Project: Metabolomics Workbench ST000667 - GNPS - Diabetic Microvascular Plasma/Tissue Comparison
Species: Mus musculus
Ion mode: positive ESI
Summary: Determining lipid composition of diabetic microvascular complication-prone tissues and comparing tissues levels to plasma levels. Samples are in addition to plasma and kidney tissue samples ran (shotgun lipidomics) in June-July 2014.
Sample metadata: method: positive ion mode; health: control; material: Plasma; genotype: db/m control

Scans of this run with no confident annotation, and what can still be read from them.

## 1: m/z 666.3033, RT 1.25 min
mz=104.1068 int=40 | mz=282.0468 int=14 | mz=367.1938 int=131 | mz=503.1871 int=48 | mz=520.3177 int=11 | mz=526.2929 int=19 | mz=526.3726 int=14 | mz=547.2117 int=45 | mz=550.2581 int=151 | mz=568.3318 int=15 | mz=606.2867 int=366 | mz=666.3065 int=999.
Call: Losses from the precursor: C2H4O2 to 606.2867. By mass alone: 104.1068 C5H14NO+. No formula scored well. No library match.

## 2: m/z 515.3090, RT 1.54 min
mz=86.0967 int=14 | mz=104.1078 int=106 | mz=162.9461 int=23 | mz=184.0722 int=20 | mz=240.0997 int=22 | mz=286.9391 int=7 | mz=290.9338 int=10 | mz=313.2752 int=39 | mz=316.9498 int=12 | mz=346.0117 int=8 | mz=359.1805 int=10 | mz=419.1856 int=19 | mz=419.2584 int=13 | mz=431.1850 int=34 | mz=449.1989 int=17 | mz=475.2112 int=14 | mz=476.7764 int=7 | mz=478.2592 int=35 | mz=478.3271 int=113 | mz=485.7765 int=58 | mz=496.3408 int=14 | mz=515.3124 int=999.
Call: By mass alone: 104.1078 C5H14NO+, 86.0967 C5H12N+. No formula scored well. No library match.

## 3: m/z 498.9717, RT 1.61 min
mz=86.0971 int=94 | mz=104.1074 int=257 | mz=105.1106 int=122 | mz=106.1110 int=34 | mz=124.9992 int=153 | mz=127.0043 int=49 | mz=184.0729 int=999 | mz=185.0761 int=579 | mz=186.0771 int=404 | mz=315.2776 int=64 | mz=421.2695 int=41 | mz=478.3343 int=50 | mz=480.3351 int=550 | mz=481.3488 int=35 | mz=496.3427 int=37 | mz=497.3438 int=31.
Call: By mass alone: 104.1074 C5H14NO+, 86.0971 C5H12N+. No formula scored well. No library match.

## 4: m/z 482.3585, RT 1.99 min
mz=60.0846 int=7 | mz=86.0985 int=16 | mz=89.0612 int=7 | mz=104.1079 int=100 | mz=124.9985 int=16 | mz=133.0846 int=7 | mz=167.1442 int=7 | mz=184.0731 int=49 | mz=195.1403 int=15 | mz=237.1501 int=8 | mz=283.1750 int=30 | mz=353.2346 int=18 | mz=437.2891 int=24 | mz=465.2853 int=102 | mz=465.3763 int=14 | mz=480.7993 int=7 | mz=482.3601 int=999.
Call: Composition C24H53NO6P+; not identified further.

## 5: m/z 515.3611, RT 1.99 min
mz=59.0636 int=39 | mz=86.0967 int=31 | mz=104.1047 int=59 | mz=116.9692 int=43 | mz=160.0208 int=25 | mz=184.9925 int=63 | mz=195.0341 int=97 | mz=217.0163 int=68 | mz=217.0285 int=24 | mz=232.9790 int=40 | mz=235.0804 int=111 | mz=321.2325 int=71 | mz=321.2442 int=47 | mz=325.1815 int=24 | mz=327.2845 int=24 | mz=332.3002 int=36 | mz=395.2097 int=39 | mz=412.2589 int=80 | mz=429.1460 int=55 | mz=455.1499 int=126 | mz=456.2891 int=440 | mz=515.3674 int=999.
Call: Losses from the precursor: C3H9N to 456.2891. By mass alone: 86.0967 C5H12N+. No formula scored well. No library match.

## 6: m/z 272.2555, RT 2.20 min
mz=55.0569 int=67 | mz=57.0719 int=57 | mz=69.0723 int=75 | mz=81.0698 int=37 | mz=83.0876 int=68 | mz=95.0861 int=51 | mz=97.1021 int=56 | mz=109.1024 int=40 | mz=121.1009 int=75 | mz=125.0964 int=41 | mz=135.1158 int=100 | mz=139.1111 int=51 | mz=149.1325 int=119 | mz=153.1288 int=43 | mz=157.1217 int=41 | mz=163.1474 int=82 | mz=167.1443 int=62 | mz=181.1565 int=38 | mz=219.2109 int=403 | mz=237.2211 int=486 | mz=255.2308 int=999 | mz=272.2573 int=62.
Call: Losses from the precursor: NH3 to 255.2308. No formula scored well. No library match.

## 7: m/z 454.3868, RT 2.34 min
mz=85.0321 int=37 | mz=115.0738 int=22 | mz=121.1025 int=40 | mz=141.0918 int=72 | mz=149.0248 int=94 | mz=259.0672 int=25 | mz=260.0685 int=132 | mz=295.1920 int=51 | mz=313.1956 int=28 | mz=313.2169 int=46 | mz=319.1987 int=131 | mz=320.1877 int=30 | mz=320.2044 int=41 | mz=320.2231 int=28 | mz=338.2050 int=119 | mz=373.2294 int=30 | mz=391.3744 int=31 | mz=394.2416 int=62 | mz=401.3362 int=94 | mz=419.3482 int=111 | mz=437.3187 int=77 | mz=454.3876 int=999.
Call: By mass alone: 141.0918 C8H13O2+, 121.1025 C9H13+. No formula scored well. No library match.

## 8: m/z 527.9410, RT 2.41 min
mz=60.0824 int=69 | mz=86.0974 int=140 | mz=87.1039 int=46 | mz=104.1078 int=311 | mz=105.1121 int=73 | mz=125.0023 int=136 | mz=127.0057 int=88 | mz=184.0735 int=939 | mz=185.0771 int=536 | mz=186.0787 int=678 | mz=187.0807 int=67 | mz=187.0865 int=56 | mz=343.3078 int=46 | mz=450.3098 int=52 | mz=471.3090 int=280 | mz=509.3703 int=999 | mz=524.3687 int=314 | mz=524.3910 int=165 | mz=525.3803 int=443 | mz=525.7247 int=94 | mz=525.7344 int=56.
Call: By mass alone: 104.1078 C5H14NO+, 86.0974 C5H12N+. No formula scored well. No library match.

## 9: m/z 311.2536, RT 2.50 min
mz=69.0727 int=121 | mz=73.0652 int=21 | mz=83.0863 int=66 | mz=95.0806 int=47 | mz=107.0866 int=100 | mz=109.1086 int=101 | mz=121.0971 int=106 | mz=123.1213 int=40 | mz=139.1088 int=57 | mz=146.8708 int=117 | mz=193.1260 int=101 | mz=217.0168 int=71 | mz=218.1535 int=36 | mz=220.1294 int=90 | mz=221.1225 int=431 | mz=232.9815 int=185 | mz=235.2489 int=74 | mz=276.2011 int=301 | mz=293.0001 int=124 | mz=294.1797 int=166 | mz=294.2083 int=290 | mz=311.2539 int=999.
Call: By mass alone: 121.0971 C4H13N2O2+, 107.0866 C8H11+, 83.0863 C6H11+. No formula scored well. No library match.

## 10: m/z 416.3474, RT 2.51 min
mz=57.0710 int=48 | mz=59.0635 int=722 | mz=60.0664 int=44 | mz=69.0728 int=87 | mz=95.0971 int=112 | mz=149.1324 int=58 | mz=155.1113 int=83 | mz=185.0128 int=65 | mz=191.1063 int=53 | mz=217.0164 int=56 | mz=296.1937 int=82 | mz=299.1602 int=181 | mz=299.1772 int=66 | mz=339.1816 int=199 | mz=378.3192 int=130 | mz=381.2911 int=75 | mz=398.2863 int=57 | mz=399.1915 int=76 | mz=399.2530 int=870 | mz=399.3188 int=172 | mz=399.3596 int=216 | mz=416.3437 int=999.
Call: By mass alone: 149.1324 C11H17+, 57.0710 C4H9+. No formula scored well. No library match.

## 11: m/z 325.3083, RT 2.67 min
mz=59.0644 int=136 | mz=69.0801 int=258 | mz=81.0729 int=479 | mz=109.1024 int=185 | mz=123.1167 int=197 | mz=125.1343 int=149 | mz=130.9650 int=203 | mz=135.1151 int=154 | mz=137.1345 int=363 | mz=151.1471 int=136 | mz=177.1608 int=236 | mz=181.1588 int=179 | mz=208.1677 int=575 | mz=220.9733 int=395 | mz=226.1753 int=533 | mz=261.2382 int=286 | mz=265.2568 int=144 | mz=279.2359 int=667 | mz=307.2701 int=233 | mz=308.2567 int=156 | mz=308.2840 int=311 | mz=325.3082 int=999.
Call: Losses from the precursor: NH3 to 308.2840. By mass alone: 123.1167 C9H15+, 109.1024 C8H13+. No formula scored well. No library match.

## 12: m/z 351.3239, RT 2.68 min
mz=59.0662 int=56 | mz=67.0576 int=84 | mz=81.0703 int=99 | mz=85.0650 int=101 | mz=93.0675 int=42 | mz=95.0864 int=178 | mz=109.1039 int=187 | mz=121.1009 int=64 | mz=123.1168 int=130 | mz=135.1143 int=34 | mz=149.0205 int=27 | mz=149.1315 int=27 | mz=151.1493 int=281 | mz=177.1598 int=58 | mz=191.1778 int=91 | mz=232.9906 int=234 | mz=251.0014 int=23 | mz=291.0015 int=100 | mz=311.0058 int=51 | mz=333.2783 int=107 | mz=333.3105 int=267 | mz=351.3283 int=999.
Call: By mass alone: 151.1493 C11H19+, 123.1168 C9H15+, 121.1009 C9H13+, 95.0864 C7H11+, 81.0703 C6H9+. No formula scored well. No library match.

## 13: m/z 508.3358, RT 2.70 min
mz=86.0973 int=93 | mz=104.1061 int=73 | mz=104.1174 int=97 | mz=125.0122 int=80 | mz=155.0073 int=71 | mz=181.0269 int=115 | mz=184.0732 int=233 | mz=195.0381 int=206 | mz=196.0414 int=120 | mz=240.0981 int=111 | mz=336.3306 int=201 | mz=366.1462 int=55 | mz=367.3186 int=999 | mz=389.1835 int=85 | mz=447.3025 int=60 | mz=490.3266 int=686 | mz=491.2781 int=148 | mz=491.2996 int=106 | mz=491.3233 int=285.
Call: Losses from the precursor: H2O to 490.3266, C2H8NO4P to 367.3186. By mass alone: 104.1174 C4H14N3+, 104.1061 C5H14NO+, 86.0973 C5H12N+. No formula scored well. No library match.

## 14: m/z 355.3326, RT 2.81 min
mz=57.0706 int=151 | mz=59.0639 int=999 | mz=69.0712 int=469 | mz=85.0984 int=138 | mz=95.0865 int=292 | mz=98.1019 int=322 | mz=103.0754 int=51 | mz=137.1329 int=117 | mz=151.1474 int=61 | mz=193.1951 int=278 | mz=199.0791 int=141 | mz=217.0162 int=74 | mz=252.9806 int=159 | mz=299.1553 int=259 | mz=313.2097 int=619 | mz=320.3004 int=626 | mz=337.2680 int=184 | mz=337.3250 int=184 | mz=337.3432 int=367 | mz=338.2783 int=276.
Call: By mass alone: 137.1329 C10H17+, 95.0865 C7H11+, 57.0706 C4H9+. No formula scored well. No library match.

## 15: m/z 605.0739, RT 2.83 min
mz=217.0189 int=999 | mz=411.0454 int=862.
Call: Tentative formulas, best first: C21H21N2O19+ 0.16. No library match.
